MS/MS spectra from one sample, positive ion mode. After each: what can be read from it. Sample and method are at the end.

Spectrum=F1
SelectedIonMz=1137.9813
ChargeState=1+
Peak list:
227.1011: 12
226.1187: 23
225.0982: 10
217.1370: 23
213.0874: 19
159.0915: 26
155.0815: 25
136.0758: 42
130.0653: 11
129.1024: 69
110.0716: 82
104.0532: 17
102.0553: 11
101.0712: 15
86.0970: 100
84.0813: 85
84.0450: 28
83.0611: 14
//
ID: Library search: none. No formula scored well. By mass alone: 110.0716 C5H8N3+, 102.0553 C4H8NO2+, 101.0712 C4H9N2O+, 86.0970 C5H12N+, 84.0813 C5H10N+, 84.0450 C4H6NO+, 83.0611 C4H7N2+. Retention 229 s.

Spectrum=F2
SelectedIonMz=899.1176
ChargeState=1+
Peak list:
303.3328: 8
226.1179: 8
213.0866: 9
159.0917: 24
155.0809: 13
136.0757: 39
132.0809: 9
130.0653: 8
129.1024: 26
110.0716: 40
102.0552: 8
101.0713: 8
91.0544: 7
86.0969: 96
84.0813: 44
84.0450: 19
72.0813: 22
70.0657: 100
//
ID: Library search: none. No formula scored well. By mass alone: 110.0716 C5H8N3+, 102.0552 C4H8NO2+, 101.0713 C4H9N2O+, 91.0544 C7H7+, 86.0969 C5H12N+, 84.0813 C5H10N+, 84.0450 C4H6NO+, 72.0813 C4H10N+, 70.0657 C4H8N+. Retention 230 s.

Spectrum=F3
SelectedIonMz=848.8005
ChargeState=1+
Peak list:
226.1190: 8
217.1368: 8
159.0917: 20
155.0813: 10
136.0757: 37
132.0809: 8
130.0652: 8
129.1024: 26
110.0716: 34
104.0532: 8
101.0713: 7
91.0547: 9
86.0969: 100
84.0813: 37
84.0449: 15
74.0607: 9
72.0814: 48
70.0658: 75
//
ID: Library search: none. No formula scored well. By mass alone: 110.0716 C5H8N3+, 101.0713 C4H9N2O+, 91.0547 C7H7+, 86.0969 C5H12N+, 84.0813 C5H10N+, 84.0449 C4H6NO+, 74.0607 C3H8NO+, 72.0814 C4H10N+, 70.0658 C4H8N+. Retention 237 s.

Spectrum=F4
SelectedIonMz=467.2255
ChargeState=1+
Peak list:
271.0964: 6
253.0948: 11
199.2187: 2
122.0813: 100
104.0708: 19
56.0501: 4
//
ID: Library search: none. No formula scored well. By mass alone: 122.0813 C4H12NO3+, 104.0708 C4H10NO2+. Retention 244 s.

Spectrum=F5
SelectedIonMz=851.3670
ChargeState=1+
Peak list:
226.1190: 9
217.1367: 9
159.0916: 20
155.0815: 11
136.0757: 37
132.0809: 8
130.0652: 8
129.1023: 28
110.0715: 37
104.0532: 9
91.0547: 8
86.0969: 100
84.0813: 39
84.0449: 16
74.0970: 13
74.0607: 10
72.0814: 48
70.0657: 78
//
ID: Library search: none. No formula scored well. By mass alone: 110.0715 C5H8N3+, 91.0547 C7H7+, 86.0969 C5H12N+, 84.0813 C5H10N+, 84.0449 C4H6NO+, 74.0970 C4H12N+, 74.0607 C3H8NO+, 72.0814 C4H10N+, 70.0657 C4H8N+. Retention 246 s.

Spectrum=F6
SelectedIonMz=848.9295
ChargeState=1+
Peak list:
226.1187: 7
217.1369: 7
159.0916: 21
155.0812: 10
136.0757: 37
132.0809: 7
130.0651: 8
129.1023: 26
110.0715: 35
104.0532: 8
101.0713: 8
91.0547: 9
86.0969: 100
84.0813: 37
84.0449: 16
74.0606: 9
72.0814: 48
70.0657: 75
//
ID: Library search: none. No formula scored well. By mass alone: 110.0715 C5H8N3+, 101.0713 C4H9N2O+, 91.0547 C7H7+, 86.0969 C5H12N+, 84.0813 C5H10N+, 84.0449 C4H6NO+, 74.0606 C3H8NO+, 72.0814 C4H10N+, 70.0657 C4H8N+. Retention 247 s.

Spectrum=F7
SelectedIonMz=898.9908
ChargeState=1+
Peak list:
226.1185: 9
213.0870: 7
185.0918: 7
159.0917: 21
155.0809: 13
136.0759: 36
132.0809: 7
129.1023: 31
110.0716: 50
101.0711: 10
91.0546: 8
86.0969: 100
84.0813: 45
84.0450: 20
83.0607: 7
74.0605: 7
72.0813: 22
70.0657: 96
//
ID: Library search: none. No formula scored well. By mass alone: 110.0716 C5H8N3+, 101.0711 C4H9N2O+, 91.0546 C7H7+, 86.0969 C5H12N+, 84.0813 C5H10N+, 84.0450 C4H6NO+, 83.0607 C4H7N2+, 74.0605 C3H8NO+, 72.0813 C4H10N+, 70.0657 C4H8N+. Retention 247 s.

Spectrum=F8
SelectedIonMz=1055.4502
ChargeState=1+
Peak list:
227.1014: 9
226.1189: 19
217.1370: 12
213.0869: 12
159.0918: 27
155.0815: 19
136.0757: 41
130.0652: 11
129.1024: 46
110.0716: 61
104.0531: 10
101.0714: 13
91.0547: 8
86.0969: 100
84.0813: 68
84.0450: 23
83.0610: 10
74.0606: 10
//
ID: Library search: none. No formula scored well. By mass alone: 110.0716 C5H8N3+, 101.0714 C4H9N2O+, 91.0547 C7H7+, 86.0969 C5H12N+, 84.0813 C5H10N+, 84.0450 C4H6NO+, 83.0610 C4H7N2+, 74.0606 C3H8NO+. Retention 251 s.

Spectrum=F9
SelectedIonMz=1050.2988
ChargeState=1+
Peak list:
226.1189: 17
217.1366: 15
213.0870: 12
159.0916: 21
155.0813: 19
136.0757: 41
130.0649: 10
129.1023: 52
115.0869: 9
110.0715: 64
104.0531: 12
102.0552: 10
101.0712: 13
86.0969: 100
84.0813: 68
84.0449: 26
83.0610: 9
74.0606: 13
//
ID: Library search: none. No formula scored well. By mass alone: 115.0869 C5H11N2O+, 110.0715 C5H8N3+, 102.0552 C4H8NO2+, 101.0712 C4H9N2O+, 86.0969 C5H12N+, 84.0813 C5H10N+, 84.0449 C4H6NO+, 83.0610 C4H7N2+, 74.0606 C3H8NO+. Retention 253 s.

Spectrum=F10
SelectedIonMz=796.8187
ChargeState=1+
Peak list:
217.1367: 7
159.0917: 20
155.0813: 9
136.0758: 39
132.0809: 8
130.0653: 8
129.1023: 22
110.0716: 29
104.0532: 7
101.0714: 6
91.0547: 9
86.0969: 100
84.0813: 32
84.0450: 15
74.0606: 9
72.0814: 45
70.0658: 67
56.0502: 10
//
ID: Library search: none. No formula scored well. By mass alone: 110.0716 C5H8N3+, 101.0714 C4H9N2O+, 91.0547 C7H7+, 86.0969 C5H12N+, 84.0813 C5H10N+, 84.0450 C4H6NO+, 74.0606 C3H8NO+, 72.0814 C4H10N+, 70.0658 C4H8N+, 56.0502 C3H6N+. Retention 254 s.

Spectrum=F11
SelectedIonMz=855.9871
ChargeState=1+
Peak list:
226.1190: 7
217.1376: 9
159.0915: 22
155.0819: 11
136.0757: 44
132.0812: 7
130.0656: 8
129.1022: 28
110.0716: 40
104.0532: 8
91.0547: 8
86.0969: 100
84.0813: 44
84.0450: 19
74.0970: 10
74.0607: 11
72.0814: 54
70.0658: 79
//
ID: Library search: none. No formula scored well. By mass alone: 110.0716 C5H8N3+, 91.0547 C7H7+, 86.0969 C5H12N+, 84.0813 C5H10N+, 84.0450 C4H6NO+, 74.0970 C4H12N+, 74.0607 C3H8NO+, 72.0814 C4H10N+, 70.0658 C4H8N+. Retention 255 s.

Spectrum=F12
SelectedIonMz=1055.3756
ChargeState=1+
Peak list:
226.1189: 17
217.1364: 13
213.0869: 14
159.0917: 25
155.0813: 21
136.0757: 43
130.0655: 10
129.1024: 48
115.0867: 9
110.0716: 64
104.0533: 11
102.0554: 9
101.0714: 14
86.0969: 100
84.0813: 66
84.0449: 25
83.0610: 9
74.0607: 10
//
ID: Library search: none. No formula scored well. By mass alone: 115.0867 C5H11N2O+, 110.0716 C5H8N3+, 102.0554 C4H8NO2+, 101.0714 C4H9N2O+, 86.0969 C5H12N+, 84.0813 C5H10N+, 84.0449 C4H6NO+, 83.0610 C4H7N2+, 74.0607 C3H8NO+. Retention 255 s.

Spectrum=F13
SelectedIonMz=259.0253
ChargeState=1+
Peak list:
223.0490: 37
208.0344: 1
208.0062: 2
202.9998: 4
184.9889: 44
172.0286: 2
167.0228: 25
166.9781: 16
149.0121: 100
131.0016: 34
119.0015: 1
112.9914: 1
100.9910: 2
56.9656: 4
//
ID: Likely metal adduct ion. Retention 255 s.

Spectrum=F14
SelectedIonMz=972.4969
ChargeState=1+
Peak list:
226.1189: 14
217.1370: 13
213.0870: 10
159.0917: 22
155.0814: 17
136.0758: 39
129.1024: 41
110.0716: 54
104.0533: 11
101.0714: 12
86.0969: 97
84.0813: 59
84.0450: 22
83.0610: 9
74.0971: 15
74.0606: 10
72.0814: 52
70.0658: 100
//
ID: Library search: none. No formula scored well. By mass alone: 110.0716 C5H8N3+, 101.0714 C4H9N2O+, 86.0969 C5H12N+, 84.0813 C5H10N+, 84.0450 C4H6NO+, 83.0610 C4H7N2+, 74.0971 C4H12N+, 74.0606 C3H8NO+, 72.0814 C4H10N+, 70.0658 C4H8N+. Retention 257 s.

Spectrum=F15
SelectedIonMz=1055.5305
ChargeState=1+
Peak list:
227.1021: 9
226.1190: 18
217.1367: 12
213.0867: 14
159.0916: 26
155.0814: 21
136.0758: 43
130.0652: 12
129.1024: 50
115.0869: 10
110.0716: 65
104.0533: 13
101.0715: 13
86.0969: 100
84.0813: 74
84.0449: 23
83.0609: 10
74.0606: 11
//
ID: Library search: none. No formula scored well. By mass alone: 115.0869 C5H11N2O+, 110.0716 C5H8N3+, 101.0715 C4H9N2O+, 86.0969 C5H12N+, 84.0813 C5H10N+, 84.0449 C4H6NO+, 83.0609 C4H7N2+, 74.0606 C3H8NO+. Retention 258 s.

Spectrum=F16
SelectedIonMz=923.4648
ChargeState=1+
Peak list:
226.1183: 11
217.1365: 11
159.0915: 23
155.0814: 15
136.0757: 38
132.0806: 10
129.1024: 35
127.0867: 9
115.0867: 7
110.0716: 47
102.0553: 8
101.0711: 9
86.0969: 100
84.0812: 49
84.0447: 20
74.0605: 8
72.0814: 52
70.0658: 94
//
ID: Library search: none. No formula scored well. By mass alone: 127.0867 C6H11N2O+, 115.0867 C5H11N2O+, 110.0716 C5H8N3+, 102.0553 C4H8NO2+, 101.0711 C4H9N2O+, 86.0969 C5H12N+, 84.0812 C5H10N+, 84.0447 C4H6NO+, 74.0605 C3H8NO+, 72.0814 C4H10N+, 70.0658 C4H8N+. Retention 264 s.

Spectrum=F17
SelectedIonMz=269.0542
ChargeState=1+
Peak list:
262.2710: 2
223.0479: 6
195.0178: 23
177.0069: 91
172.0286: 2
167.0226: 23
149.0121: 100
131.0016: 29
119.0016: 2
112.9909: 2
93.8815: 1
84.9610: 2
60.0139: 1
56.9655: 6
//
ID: Likely metal adduct ion. Retention 265 s.

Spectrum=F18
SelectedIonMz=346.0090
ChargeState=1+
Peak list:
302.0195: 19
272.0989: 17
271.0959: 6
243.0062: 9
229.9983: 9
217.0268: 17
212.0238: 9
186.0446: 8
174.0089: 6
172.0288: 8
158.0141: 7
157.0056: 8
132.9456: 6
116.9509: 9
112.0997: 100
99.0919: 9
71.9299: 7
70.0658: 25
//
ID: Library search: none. No formula scored well. Losses from the precursor: CO2 to 302.0195. By mass alone: 99.0919 C5H11N2+, 70.0658 C4H8N+. Retention 266 s.

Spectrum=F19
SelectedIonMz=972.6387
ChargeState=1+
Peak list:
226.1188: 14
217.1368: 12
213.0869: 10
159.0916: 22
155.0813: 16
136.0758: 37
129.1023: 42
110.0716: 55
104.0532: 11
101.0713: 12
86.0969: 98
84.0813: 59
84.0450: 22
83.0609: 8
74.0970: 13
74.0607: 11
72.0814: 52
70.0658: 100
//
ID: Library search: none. No formula scored well. By mass alone: 110.0716 C5H8N3+, 101.0713 C4H9N2O+, 86.0969 C5H12N+, 84.0813 C5H10N+, 84.0450 C4H6NO+, 83.0609 C4H7N2+, 74.0970 C4H12N+, 74.0607 C3H8NO+, 72.0814 C4H10N+, 70.0658 C4H8N+. Retention 267 s.

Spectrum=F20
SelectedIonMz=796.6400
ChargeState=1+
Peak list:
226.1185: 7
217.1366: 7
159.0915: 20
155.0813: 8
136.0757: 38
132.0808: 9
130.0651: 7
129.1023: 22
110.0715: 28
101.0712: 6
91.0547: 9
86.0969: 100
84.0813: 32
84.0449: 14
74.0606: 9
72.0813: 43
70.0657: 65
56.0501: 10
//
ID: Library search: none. No formula scored well. By mass alone: 110.0715 C5H8N3+, 101.0712 C4H9N2O+, 91.0547 C7H7+, 86.0969 C5H12N+, 84.0813 C5H10N+, 84.0449 C4H6NO+, 74.0606 C3H8NO+, 72.0813 C4H10N+, 70.0657 C4H8N+, 56.0501 C3H6N+. Retention 270 s.

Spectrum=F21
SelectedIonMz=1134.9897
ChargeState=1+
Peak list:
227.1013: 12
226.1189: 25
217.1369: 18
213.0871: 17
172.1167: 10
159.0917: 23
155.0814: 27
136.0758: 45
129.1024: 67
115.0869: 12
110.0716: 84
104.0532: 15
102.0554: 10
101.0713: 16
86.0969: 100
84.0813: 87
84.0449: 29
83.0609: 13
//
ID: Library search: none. No formula scored well. By mass alone: 115.0869 C5H11N2O+, 110.0716 C5H8N3+, 102.0554 C4H8NO2+, 101.0713 C4H9N2O+, 86.0969 C5H12N+, 84.0813 C5H10N+, 84.0449 C4H6NO+, 83.0609 C4H7N2+. Retention 271 s.

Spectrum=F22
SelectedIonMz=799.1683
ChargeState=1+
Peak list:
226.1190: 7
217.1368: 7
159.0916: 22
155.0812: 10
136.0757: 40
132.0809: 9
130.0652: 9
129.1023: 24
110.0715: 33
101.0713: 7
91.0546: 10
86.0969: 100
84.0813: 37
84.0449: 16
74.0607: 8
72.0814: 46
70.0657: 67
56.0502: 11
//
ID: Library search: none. No formula scored well. By mass alone: 110.0715 C5H8N3+, 101.0713 C4H9N2O+, 91.0546 C7H7+, 86.0969 C5H12N+, 84.0813 C5H10N+, 84.0449 C4H6NO+, 74.0607 C3H8NO+, 72.0814 C4H10N+, 70.0657 C4H8N+, 56.0502 C3H6N+. Retention 272 s.

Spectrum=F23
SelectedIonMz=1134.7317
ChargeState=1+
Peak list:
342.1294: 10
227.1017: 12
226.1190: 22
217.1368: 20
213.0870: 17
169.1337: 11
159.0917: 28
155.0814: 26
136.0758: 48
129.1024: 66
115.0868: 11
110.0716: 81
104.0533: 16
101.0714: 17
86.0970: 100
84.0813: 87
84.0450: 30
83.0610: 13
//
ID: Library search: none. No formula scored well. By mass alone: 169.1337 C9H17N2O+, 115.0868 C5H11N2O+, 110.0716 C5H8N3+, 101.0714 C4H9N2O+, 86.0970 C5H12N+, 84.0813 C5H10N+, 84.0450 C4H6NO+, 83.0610 C4H7N2+. Retention 277 s.

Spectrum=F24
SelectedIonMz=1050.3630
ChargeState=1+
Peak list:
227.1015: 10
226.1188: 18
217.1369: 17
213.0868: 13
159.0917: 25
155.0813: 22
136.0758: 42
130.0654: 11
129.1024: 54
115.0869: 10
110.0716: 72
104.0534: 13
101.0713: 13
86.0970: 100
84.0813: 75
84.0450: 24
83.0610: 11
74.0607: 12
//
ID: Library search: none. No formula scored well. By mass alone: 115.0869 C5H11N2O+, 110.0716 C5H8N3+, 101.0713 C4H9N2O+, 86.0970 C5H12N+, 84.0813 C5H10N+, 84.0450 C4H6NO+, 83.0610 C4H7N2+, 74.0607 C3H8NO+. Retention 278 s.

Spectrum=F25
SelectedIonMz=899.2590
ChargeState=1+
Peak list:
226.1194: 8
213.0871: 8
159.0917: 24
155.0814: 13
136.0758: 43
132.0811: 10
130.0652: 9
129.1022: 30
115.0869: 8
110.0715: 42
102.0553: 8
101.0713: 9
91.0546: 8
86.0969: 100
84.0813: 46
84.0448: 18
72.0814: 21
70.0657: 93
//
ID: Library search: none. No formula scored well. By mass alone: 115.0869 C5H11N2O+, 110.0715 C5H8N3+, 102.0553 C4H8NO2+, 101.0713 C4H9N2O+, 91.0546 C7H7+, 86.0969 C5H12N+, 84.0813 C5H10N+, 84.0448 C4H6NO+, 72.0814 C4H10N+, 70.0657 C4H8N+. Retention 283 s.

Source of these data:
Acquired on: Q Exactive HF
Study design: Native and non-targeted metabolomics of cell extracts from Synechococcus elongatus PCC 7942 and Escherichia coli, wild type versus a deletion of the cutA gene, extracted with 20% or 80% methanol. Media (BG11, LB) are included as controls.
Run type: blank
Study: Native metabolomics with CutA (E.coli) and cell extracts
Keywords: Native metabolomics, CutA
Accession: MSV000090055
